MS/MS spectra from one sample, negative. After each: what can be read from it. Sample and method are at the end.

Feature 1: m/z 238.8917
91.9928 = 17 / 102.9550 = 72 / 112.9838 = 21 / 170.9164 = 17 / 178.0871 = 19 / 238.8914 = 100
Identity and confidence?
Likely inorganic or metal-containing ion. The spectrum may be mixed. Elutes at 23.9 min. Energy setting: 25.

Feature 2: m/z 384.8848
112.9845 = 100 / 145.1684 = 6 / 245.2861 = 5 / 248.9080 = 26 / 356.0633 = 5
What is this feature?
Likely inorganic or metal-containing ion. The spectrum may be mixed. Elutes at 23.9 min. Energy setting: 25.

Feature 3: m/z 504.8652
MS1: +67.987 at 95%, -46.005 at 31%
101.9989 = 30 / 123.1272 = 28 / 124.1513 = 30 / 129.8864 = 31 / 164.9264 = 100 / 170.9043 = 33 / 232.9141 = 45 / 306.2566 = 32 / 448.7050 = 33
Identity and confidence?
Likely inorganic or metal-containing ion. Elutes at 24.0 min. Energy setting: 25.

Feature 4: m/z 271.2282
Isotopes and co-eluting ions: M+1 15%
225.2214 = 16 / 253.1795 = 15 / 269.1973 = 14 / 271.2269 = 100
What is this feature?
The ion is C16H31O3-. Elutes at 23.9 min. Energy setting: 25.

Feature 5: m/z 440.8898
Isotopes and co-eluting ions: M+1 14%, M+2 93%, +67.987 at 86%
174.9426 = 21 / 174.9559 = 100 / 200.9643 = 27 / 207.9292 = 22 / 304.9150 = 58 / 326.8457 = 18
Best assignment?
Likely inorganic or metal-containing ion. Elutes at 24.0 min. Energy setting: 25.

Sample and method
Source: Homo sapiens
MS platform: Thermo Q Exactive Orbitrap
Run details: a blank or control run
Medium: DMEM with 10% fetal bovine serum
Extract: methanol-chloroform lipid extraction
Strain: RCC4
Genotype: control shRNA (shNC)
Method: negative ion mode
Material: renal cancer cells
Project: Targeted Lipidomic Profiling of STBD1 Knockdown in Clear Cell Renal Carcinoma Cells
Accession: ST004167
